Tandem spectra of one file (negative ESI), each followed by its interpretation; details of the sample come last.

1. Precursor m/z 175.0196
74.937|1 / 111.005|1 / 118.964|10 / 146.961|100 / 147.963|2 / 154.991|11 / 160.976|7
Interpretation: Reads as inorganic or metal-containing ion. Estimated probability 0.80. It comes off at 10.5 min. Energy setting: 30.

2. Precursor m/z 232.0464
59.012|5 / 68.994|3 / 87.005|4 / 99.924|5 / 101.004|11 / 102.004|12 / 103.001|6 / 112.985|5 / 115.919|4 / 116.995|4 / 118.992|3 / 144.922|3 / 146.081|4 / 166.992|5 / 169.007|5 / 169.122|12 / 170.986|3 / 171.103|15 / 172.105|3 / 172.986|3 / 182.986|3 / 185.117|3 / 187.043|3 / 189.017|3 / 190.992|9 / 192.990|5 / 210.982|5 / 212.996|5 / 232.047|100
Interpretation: No formula scored well. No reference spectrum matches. It comes off at 10.0 min. Energy setting: 30.

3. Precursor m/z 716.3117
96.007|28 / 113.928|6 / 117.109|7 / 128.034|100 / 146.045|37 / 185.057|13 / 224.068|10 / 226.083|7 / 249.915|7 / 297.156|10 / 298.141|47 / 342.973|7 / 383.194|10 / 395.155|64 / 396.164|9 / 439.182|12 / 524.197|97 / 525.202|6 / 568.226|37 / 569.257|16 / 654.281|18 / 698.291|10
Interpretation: No formula scored well. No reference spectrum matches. It comes off at 7.3 min. Energy setting: 30.

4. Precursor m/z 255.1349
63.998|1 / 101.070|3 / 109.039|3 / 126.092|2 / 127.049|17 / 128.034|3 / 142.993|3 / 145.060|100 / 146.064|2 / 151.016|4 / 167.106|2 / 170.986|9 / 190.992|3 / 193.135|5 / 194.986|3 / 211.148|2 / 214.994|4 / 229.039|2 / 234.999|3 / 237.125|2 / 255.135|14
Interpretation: Best ion formula, uncertain: C12H19N2O4-. This spectrum alone may not be enough to confirm it. Estimated probability 0.80. It comes off at 8.7 min. Energy setting: 30.
Possible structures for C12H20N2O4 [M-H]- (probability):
  5-amino-2-(hept-2-enoylamino)-5-oxopentanoic acid, CCCCC=CC(=O)NC(CCC(N)=O)C(=O)O (in silico): 8%
  N(2)-[(2E)-3-methylhex-2-enoyl]-glutamine, CCCC(C)=CC(=O)NC(CCC(N)=O)C(=O)O: 5%
  not listed: 87%

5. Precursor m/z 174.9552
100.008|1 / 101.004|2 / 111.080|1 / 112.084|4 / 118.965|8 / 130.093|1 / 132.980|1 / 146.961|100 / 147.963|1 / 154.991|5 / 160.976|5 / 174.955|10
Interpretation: Probably not a sample metabolite as such: calcium adduct ion, CaC3H3O6-. A better scan would help confirm this. Estimated probability 0.79. It comes off at 8.4 min. Energy setting: 30.

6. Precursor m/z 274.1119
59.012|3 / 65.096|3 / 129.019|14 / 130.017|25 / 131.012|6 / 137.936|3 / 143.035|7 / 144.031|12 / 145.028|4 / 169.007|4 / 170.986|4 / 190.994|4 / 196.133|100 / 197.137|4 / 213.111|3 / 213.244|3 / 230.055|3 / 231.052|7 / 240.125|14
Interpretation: Ranked ion formulas (unconfirmed): C12H20NO4S- (26% of fragment height). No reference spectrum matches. It comes off at 9.0 min. Energy setting: 30.

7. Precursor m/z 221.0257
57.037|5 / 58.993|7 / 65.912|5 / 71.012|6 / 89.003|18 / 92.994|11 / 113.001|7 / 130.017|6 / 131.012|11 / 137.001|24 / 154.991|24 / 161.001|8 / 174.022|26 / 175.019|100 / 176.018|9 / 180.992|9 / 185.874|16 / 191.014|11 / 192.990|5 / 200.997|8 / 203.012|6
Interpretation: Precursor loses CH2O to 191.014, CH2O2 to 175.019. No formula scored well. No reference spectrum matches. It comes off at 9.8 min. Energy setting: 30.

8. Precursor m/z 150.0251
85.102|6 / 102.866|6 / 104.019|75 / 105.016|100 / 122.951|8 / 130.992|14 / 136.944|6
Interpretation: Precursor loses CH2O2 to 104.019. No formula scored well. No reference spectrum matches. It comes off at 7.7 min. Energy setting: 30.

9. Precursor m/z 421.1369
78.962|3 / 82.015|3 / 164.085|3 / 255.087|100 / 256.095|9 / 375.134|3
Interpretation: [M+HCOO]- of C17H20N4O6, probably Riboflavin, Cc1cc2nc3c(=O)[nH]c(=O)nc-3n(CC(O)C(O)C(O)CO)c2cc1C. Likely class: Pteridines and derivatives. A better scan would help confirm this. Estimated probability 0.87. It comes off at 7.5 min. Energy setting: 30.
Possible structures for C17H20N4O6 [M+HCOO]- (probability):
  Riboflavin, Cc1cc2nc3c(=O)[nH]c(=O)nc-3n(CC(O)C(O)C(O)CO)c2cc1C: 87%
  not listed: 13%

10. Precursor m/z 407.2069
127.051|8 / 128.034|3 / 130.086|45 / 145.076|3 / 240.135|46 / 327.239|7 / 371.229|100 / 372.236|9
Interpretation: Composition C17H32ClN4O5-; not identified further. This ion alone may not settle the call. It comes off at 8.7 min. Energy setting: 30.

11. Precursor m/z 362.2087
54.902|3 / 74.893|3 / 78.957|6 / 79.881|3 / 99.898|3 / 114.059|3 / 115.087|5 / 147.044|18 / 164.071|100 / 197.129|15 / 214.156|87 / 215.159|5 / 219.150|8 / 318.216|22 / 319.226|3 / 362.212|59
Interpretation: Precursor loses CO2 to 318.216. Ranked ion formulas (unconfirmed): C19H28N3O4- (58% of fragment height). If right, neutral C19H29N3O4, [M-H]-. Assuming C19H28N3O4-: peaks explained: 318.216 C18H28N3O2-, 164.071 C9H10NO2-, 147.044 C9H7O2-. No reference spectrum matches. It comes off at 8.3 min. Energy setting: 30.

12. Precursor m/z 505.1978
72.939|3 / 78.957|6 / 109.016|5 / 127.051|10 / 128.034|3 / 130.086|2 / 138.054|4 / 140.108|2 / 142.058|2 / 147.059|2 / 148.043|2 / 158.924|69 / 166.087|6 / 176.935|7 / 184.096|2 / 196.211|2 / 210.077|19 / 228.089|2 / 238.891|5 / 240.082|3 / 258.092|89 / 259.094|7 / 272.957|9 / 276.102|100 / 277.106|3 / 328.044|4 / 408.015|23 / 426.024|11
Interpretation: No formula scored well. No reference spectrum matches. The spectrum may be mixed. It comes off at 7.0 min. Energy setting: 30.

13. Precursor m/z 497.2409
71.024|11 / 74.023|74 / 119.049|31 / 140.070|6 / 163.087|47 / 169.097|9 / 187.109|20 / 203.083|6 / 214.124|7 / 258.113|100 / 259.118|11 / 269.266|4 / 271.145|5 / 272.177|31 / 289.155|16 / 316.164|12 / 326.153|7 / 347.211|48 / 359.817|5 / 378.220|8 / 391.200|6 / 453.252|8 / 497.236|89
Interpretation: Fragment formulas: 347.211 C23H27N2O-, 289.155 C16H21N2O3-, 258.113 C15H16NO3-, 163.087 C9H11N2O-, 119.049 C8H7O-, 74.023 C2H4NO2-. Likely formula C26H34N4O6 ([M-H]-, ion C26H33N4O6-). Estimated probability 0.85. It comes off at 8.8 min. Energy setting: 30.

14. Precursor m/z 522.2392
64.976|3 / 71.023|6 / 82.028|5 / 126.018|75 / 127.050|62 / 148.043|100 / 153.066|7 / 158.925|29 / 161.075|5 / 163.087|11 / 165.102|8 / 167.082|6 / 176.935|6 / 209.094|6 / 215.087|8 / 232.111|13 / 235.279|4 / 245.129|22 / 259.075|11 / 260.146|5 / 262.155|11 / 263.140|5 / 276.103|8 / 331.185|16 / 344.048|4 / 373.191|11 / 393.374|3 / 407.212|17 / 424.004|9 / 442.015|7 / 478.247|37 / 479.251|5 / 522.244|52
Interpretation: Precursor loses CO2 to 478.247. No formula scored well. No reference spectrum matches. It comes off at 7.8 min. Energy setting: 30.

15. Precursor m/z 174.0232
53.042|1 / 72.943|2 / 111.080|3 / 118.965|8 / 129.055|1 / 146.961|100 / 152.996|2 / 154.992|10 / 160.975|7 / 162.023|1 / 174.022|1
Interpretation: Reads as inorganic or metal-containing ion. Estimated probability 0.80. It comes off at 10.5 min. Energy setting: 30.

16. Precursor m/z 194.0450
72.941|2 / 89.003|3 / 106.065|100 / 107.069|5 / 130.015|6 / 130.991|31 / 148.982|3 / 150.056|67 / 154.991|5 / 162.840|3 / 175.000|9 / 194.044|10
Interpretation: Peaks explained: 150.056 C8H8NO2-, 106.065 C7H8N-. Likely formula C9H9NO4 ([M-H]-, ion C9H8NO4-). Estimated probability 0.89. It comes off at 10.2 min. Energy setting: 30.

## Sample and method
Sample origin: Homo sapiens
Acquired on: Agilent 6545 QTOF
Study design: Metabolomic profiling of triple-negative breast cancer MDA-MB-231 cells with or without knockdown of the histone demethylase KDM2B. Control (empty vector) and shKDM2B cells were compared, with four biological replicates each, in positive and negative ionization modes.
Genotype: KDM2B knockdown (shKDM2B)
Strain: MDA-MB-231
Extract: 80% methanol
Material: breast cancer cells
This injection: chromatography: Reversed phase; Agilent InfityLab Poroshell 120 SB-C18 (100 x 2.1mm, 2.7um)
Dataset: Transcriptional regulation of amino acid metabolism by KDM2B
